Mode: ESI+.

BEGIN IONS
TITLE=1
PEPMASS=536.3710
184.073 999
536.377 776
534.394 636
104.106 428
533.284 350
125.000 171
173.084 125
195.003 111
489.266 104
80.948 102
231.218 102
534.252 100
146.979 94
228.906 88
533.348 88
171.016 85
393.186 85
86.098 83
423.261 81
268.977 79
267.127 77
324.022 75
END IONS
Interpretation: Likely the lipid LPC 19:1 (C27H54NO7P, [M+H]+). RT = 8.0 min

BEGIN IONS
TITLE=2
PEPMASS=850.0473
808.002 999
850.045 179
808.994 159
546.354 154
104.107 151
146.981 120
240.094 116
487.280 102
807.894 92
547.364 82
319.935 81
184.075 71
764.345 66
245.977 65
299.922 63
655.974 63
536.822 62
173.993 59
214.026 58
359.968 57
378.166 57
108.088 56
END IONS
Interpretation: Neutral losses: C3H6 to 808.002. Small ions: 104.107 C5H14NO+. Formula: undetermined. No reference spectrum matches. RT = 8.0 min

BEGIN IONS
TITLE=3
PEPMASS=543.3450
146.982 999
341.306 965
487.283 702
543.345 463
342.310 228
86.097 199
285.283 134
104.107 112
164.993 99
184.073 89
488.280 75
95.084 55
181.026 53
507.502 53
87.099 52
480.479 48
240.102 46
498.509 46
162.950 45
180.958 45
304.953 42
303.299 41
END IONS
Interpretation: Neutral losses: C4H8 to 487.283. Small ions: 104.107 C5H14NO+, 86.097 C5H12N+. Formula: undetermined. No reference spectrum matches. RT = 8.1 min

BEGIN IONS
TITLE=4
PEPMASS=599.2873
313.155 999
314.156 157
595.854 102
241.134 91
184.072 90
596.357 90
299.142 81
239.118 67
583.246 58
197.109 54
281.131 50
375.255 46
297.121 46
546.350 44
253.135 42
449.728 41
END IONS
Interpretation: Tentative composition C34H39N4O6+. RT = 8.1 min.
Chance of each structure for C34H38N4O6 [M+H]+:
- 0.07 C=CC1=C(C)C(=O)NC1=Cc1[nH]c(C(C)c2[nH]c(C=C3NC(=O)C(C)=C3C=C)c(C)c2CCC(=O)O)c(CCC(=O)O)c1C
- 0.04 C=CC1=C(C)C(=Cc2[nH]c(Cc3[nH]c(C=C4NC(=O)C(C)=C4C=C)c(C)c3CCC(=O)O)c(CCC(=O)OC)c2C)NC1=O
- 0.89 other

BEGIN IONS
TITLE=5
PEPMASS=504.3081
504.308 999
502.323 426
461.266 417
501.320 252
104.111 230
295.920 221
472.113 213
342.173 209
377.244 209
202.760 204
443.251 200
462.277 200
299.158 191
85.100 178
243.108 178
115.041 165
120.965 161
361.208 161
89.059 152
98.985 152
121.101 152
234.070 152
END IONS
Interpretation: Ion formula C23H48NNaO7P+; adduct and structure open. This scan alone may not settle the call. RT = 8.1 min

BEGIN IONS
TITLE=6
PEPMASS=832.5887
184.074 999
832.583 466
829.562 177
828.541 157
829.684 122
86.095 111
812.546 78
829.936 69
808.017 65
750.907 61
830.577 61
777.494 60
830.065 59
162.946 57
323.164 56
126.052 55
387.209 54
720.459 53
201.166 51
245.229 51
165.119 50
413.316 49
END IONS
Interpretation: Likely the lipid PC 40:7 (C48H82NO8P, [M+H]+). RT = 8.1 min

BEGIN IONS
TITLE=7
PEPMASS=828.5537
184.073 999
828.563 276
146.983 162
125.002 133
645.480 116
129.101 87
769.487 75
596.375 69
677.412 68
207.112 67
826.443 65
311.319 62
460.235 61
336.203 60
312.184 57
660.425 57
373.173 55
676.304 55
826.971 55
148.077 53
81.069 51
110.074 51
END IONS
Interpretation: Likely formula C48H78NO8P ([M+H]+, ion C48H79NO8P+). RT = 8.1 min

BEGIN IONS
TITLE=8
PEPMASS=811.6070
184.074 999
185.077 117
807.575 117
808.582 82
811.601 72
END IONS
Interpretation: Likely the lipid PC 38:4 (C46H84NO8P, [M+H]+). The selected precursor is its M+1 isotope peak. RT = 8.1 min

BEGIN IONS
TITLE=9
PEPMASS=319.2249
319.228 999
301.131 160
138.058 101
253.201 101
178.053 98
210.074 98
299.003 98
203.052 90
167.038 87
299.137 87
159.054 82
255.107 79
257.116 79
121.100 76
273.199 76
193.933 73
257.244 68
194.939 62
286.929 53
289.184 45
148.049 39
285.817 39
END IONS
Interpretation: Tentative composition C20H31O3+. This scan alone may not settle the call. RT = 8.2 min

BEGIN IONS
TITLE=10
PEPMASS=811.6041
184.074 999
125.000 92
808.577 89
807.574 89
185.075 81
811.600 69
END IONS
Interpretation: Likely the lipid PC 38:4 (C46H84NO8P, [M+H]+). The selected precursor is its M+1 isotope peak. RT = 8.2 min

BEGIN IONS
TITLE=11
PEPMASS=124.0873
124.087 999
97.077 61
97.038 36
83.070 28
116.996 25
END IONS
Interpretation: Neutral losses: HCN to 97.077. Likely formula C6H9N3 ([M+H]+, ion C6H10N3+). RT = 8.2 min

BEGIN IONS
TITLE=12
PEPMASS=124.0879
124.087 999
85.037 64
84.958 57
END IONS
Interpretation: Tentative composition C6H10N3+. This scan alone may not settle the call. RT = 8.2 min

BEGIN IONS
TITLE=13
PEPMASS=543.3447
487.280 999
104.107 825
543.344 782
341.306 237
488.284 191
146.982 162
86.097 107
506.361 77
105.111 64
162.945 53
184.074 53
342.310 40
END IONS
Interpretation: Neutral losses: C4H8 to 487.280. Small ions: 104.107 C5H14NO+, 86.097 C5H12N+. Formula: undetermined. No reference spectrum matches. RT = 8.2 min

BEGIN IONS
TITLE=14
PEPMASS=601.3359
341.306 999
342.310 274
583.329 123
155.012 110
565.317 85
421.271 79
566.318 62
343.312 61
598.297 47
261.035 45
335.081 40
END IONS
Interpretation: Likely the lipid LPI 18:0 (C27H53O12P, [M+H]+). RT = 8.2 min

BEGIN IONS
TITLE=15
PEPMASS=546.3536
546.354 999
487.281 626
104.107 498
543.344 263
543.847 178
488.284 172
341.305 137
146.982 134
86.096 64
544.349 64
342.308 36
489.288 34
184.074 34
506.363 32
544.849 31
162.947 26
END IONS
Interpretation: Neutral losses: C3H9N to 487.281. A weak lead: LPC 18:0, C26H54NO7P, [M+Na]+. RT = 8.3 min

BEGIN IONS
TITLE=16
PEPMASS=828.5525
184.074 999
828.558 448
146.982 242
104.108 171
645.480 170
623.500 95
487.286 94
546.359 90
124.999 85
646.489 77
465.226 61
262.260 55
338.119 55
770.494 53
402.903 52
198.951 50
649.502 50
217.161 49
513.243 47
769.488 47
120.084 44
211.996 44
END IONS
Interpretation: Likely formula C48H78NO8P ([M+H]+, ion C48H79NO8P+). RT = 8.3 min

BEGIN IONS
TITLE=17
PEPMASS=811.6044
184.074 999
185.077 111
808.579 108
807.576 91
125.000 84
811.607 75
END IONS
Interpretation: Likely the lipid PC 38:4 (C46H84NO8P, [M+H]+). The selected precursor is its M+1 isotope peak. RT = 8.3 min

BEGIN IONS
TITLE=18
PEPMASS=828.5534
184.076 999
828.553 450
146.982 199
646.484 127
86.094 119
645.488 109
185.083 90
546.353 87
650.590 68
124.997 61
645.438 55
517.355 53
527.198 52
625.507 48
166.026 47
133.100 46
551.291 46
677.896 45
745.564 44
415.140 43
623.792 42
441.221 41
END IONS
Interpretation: Likely formula C48H78NO8P ([M+H]+, ion C48H79NO8P+). RT = 8.3 min

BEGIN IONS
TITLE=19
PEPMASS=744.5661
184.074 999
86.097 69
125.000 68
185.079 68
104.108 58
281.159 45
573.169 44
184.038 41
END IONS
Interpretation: Tentative composition C40H79N3O7P+. RT = 8.4 min

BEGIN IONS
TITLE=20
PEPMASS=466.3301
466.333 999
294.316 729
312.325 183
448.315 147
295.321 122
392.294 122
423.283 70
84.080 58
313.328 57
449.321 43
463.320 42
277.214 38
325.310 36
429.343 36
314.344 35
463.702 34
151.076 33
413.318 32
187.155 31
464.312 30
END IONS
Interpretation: Likely formula C23H48NO6P ([M+H]+, ion C23H49NO6P+). RT = 8.4 min

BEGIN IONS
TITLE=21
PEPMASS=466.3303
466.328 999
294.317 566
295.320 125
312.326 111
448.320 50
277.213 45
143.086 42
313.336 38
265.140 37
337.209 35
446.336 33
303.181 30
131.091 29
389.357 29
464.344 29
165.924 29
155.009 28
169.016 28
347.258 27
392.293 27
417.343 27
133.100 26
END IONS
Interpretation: Likely the lipid LPE O-18:1 (C23H48NO6P, [M+H]+). RT = 8.4 min

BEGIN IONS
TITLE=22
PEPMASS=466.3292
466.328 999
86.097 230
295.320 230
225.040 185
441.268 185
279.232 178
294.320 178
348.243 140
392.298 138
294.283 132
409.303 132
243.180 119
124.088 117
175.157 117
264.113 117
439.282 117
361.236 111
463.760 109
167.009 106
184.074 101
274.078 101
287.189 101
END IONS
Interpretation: Ion formula C23H49NO6P+; adduct and structure open. This scan alone may not settle the call. RT = 8.5 min

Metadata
Organism or sample type: Homo sapiens
MS platform: maXis 4G
Preparation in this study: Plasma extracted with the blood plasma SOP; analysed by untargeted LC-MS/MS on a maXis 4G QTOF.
Material: blood plasma
Clinical group: liver cirrhosis
Title: Nobel twin study blood plasma
